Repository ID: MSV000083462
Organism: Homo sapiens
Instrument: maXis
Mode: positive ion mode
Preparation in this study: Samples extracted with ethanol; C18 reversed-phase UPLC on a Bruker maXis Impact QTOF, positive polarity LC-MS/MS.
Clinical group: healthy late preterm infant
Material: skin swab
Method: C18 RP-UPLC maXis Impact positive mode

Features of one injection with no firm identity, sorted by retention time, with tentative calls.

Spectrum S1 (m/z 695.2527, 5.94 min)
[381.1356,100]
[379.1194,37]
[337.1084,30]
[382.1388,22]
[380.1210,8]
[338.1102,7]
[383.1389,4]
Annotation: Ranked ion formulas (unconfirmed): C33H43O16+ (93% of fragment height); C31H44NaO16+ (96% of fragment height). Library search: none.

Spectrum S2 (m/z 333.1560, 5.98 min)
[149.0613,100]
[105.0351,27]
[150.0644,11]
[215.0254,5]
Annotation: [M+NH4]+ of C18H18O5; best candidate, uncertain: Diethylene glycol dibenzoate, O=C(OCCOCCOC(=O)c1ccccc1)c1ccccc1. What was isolated is the M+1 isotope of that ion. (p = 0.62)

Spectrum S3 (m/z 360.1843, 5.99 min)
[149.0609,100] (C9H9O2+)
[105.0349,47] (C7H5O+)
[121.0292,18] (C7H5O2+)
[150.0658,12]
[163.0763,10] (C10H11O2+)
[179.0702,9] (C10H11O3+)
[180.0757,4]
Annotation: Best ion formula, uncertain: C20H26NO5+. (p = 0.53)

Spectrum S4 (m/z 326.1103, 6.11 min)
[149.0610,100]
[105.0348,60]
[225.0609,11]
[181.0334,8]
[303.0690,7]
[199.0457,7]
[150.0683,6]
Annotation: Ranked ion formulas (unconfirmed): C11H20NO10+ (82% of fragment height). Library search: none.

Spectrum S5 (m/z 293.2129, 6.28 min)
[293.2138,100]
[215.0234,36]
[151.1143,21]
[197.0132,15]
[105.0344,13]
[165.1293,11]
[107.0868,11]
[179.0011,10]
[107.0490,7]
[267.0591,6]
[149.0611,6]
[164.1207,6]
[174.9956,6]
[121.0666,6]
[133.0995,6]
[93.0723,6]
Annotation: Composition C18H29O3+; not identified further. This scan alone may not settle the call.

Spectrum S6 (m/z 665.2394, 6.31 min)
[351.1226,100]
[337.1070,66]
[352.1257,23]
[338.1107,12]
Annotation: Ranked ion formulas (unconfirmed): C27H41N2O17+ (100% of fragment height). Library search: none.

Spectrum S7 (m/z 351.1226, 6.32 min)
[351.1221,100] (C21H19O5+ precursor)
[149.0599,10] (C9H9O2+)
[215.0241,9]
[105.0339,8] (C7H5O+)
[233.0821,5] (C13H13O4+)
[349.1926,5]
Annotation: Composition C21H19O5+; not identified further. This scan alone may not settle the call. (p = 0.92)

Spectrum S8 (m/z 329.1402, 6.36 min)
[149.0605,100] (C9H9O2+)
[163.0763,37] (C10H11O2+)
[119.0502,27] (C8H7O+)
[105.0347,26] (C7H5O+)
[150.0655,7]
[164.0805,4]
Annotation: [M+H]+ of C19H20O5; best candidate, uncertain: 2-(2-benzoyloxyethoxy)ethyl 4-methylbenzoate, Cc1ccc(C(=O)OCCOCCOC(=O)c2ccccc2)cc1. Likely class: Benzene and substituted derivatives. (p = 0.61).
Candidates for C19H20O5 [M+H]+, with the chance of each: 2-(2-benzoyloxyethoxy)ethyl 4-methylbenzoate, Cc1ccc(C(=O)OCCOCCOC(=O)c2ccccc2)cc1: 0.61 | not listed: 0.39
